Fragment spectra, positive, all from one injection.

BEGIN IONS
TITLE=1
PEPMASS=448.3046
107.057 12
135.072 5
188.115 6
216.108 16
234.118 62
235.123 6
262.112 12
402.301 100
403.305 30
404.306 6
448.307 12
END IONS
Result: Ion formula probably C26H42NO5+. This scan alone may not settle the call. Estimated probability 0.70. Elutes at 404 s.
Fragment ions: m/z 448.307 C26H42NO5+ precursor | m/z 402.301 C25H40NO3+ | m/z 262.112 C14H16NO4+

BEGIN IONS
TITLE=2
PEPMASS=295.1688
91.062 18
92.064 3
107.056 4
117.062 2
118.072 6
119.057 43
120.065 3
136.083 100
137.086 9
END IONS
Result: Ion formula probably C15H23N2O4+. This scan alone may not settle the call. Elutes at 148 s.

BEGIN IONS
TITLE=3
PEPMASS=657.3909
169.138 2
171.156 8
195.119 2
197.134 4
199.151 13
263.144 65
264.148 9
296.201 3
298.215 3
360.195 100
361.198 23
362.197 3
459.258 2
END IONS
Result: Likely CC(C)C(N)C(=O)NC(C(=O)NC(C(=O)N1CCCC1C(=O)N1CCCC1C(=O)NC(Cc1ccccc1)C(=O)O)C(C)C)C(C)C or a close isomer (C34H52N6O7, [M+H]+). Estimated probability 0.76. Elutes at 229 s.
Possible structures for C34H52N6O7 [M+H]+ (probability): CC(C)C(N)C(=O)NC(C(=O)NC(C(=O)N1CCCC1C(=O)N1CCCC1C(=O)NC(Cc1ccccc1)C(=O)O)C(C)C)C(C)C, p=0.76 | other, p=0.24
Fragment ions: m/z 263.144 C19H19O+ | m/z 199.151 C15H19+ | m/z 197.134 C15H17+

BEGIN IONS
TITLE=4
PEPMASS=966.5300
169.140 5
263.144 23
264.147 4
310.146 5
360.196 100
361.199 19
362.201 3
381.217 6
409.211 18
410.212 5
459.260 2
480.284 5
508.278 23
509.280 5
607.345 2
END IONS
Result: Ion formula probably C48H72N9O12+. This scan alone may not settle the call. Estimated probability 0.72. Elutes at 260 s.
Fragment ions: m/z 263.144 C19H19O+

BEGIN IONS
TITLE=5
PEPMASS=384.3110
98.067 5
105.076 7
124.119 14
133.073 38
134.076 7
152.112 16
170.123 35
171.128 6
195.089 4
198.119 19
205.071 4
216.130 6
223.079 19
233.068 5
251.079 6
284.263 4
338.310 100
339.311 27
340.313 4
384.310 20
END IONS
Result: Ion formula probably C22H42NO4+. Estimated probability 0.75. Elutes at 430 s.
Fragment ions: m/z 384.310 C22H42NO4+ precursor | m/z 338.310 C21H40NO2+

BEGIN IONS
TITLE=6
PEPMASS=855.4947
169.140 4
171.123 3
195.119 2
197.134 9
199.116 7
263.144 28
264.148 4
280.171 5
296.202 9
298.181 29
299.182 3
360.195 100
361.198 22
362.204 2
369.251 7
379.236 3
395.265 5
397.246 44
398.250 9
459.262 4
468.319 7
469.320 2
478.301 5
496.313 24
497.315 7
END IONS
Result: Ion C43H67N8O10+, likely [M+H]+ of C43H66N8O10; structure open. Estimated probability 0.72. Elutes at 240 s.
Possible structures for C43H66N8O10 [M+H]+ (probability): CC(C)C(NC(=O)C(NC(=O)C1CCCN1C(=O)C(N)C(C)O)C(C)C)C(=O)NC(C(=O)N1CCCC1C(=O)N1CCCC1C(=O)NC(Cc1ccccc1)C(=O)O)C(C)C, p=0.16 | other, p=0.84
Fragment ions: m/z 263.144 C19H19O+ | m/z 197.134 C15H17+

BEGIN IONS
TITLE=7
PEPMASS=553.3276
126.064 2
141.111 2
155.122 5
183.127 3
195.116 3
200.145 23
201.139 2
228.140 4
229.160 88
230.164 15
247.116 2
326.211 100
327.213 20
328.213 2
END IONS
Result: [M+H]+ of C26H44N6O7; a weak lead is CCC(C)C(NC(=O)C(N)CC(N)=O)C(=O)N1CCCC1C(=O)N1CCCC1C(=O)NC(CC(C)C)C(=O)O or something close to it. Estimated probability 0.51. Elutes at 201 s.
Possible structures for C26H44N6O7 [M+H]+ (probability): CCC(C)C(NC(=O)C(N)CC(N)=O)C(=O)N1CCCC1C(=O)N1CCCC1C(=O)NC(CC(C)C)C(=O)O, p=0.08 | CC(C)CC(NC(=O)C1CCCN1C(=O)C1CCCN1C(=O)C(NC(=O)C(N)CCC(N)=O)C(C)C)C(=O)O (in silico), p=0.07 | CCC(C)C(NC(=O)C1CCCN1C(=O)C1CCCN1C(=O)C(NC(=O)C(N)CC(N)=O)C(C)CC)C(=O)O (in silico), p=0.04 | other, p=0.81
Fragment ions: m/z 229.160 C16H21O+ | m/z 228.140 C15H18NO+ | m/z 200.145 C14H18N+

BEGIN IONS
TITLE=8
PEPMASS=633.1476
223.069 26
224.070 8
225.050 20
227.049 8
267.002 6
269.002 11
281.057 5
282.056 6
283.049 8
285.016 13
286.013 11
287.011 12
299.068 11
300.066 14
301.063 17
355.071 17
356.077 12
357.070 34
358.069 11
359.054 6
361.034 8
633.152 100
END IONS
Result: Ion formula probably C27H30NaO16+. This ion alone may not settle the call. Estimated probability 0.82. Elutes at 611 s.
Fragment ions: m/z 633.152 C27H30NaO16+ precursor | m/z 361.034 C18H10NaO7+ | m/z 359.054 C19H12NaO6+ | m/z 299.068 C18H12NaO3+ | m/z 283.049 C12H11O8+ | m/z 281.057 C18H10NaO2+ | m/z 269.002 C3H9O14+ | m/z 267.002 C7H7O11+

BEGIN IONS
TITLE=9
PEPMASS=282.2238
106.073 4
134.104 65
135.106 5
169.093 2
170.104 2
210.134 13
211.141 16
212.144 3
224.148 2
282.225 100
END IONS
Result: Ion formula C20H28N+; adduct and structure open. This scan alone may not settle the call. Elutes at 558 s.

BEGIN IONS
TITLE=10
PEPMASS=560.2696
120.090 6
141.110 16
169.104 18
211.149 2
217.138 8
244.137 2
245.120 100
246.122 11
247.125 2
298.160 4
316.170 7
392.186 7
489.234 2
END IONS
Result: [M+H]+ of C27H37N5O8; a weak lead is CC(N)C(=O)N1CCCC1C(=O)NC(Cc1ccccc1)C(=O)N1CCCC1C(=O)NC(CCC(=O)O)C(=O)O or something close to it. This scan alone may not settle the call. Estimated probability 0.67. Elutes at 175 s.
Possible structures for C27H37N5O8 [M+H]+ (probability): CC(N)C(=O)N1CCCC1C(=O)NC(Cc1ccccc1)C(=O)N1CCCC1C(=O)NC(CCC(=O)O)C(=O)O, p=0.67 | other, p=0.33
Fragment ions: m/z 245.120 C15H17O3+ | m/z 169.104 C13H13+

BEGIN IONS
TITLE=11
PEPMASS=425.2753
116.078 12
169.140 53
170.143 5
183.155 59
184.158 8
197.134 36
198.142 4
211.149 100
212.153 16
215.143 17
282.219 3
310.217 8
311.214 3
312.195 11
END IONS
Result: Ion C21H37N4O5+, likely [M+H]+ of C21H36N4O5; structure open. This scan alone may not settle the call. Estimated probability 0.79. Elutes at 187 s.
Possible structures for C21H36N4O5 [M+H]+ (probability): CC(C)CC(N)C(=O)N1CCCC1C(=O)NC(C(=O)N1CCCC1C(=O)O)C(C)C (in silico), p=0.10 | CCC(C)C(N)C(=O)N1CCCC1C(=O)NC(C(=O)N1CCCC1C(=O)O)C(C)C (in silico), p=0.03 | other, p=0.87
Fragment ions: m/z 215.143 C15H19O+ | m/z 211.149 C16H19+ | m/z 197.134 C15H17+

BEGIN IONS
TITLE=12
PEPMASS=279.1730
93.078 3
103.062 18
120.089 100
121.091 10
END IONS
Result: Ion formula probably C15H23N2O3+. This scan alone may not settle the call. Estimated probability 0.69. Elutes at 184 s.

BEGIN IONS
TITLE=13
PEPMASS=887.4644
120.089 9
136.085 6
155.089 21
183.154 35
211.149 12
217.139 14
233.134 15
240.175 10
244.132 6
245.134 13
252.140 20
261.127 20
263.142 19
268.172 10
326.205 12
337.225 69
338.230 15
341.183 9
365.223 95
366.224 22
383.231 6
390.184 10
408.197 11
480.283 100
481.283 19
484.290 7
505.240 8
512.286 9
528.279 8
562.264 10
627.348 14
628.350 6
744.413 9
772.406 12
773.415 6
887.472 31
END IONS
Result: Ion C46H63N8O10+, likely [M+H]+ of C46H62N8O10; structure open. This scan alone may not settle the call. Estimated probability 0.71. Elutes at 250 s.
Possible structures for C46H62N8O10 [M+H]+ (probability): CCC(C)C(NC(=O)C1CCCN1C(=O)CNC(=O)C1CCCN1C(=O)C(Cc1ccccc1)NC(=O)C1CCCN1C(=O)C(N)Cc1ccc(O)cc1)C(=O)N1CCCC1C(=O)O, p=0.26 | other, p=0.74
Fragment ions: m/z 887.472 C46H63N8O10+ precursor | m/z 240.175 C17H22N+ | m/z 233.134 C18H17+ | m/z 211.149 C16H19+

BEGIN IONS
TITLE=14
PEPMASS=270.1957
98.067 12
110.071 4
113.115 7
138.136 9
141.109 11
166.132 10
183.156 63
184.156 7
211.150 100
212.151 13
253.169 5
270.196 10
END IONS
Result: Ion formula probably C12H24N5O2+. This scan alone may not settle the call. Much of the strong signal is not assigned to this ion. Elutes at 111 s.

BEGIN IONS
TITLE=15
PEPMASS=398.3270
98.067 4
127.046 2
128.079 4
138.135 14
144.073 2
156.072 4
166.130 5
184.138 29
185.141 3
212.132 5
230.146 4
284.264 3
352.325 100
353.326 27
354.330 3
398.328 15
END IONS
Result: Ion formula probably C23H44NO4+. Estimated probability 0.75. Elutes at 445 s.
Fragment ions: m/z 398.328 C23H44NO4+ precursor | m/z 352.325 C22H42NO2+

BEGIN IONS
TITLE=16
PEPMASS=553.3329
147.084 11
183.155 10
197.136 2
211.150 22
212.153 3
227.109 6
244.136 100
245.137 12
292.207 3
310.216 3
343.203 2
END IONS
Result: Ion formula probably C26H45N6O7+. Estimated probability 0.54. Elutes at 164 s.
Possible structures for C26H44N6O7 [M+H]+ (probability): CC(C)CC(N)C(=O)N1CCCC1C(=O)NC(C(=O)N1CCCC1C(=O)NC(CCC(N)=O)C(=O)O)C(C)C, p=0.22 | other, p=0.78
Fragment ions: m/z 244.136 C15H18NO2+ | m/z 211.150 C16H19+

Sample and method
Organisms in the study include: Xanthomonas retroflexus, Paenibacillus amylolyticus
Acquired on: microTOF LC
Extract: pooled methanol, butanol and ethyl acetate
Medium: 50% tryptic soy agar
Time: 48 h
Data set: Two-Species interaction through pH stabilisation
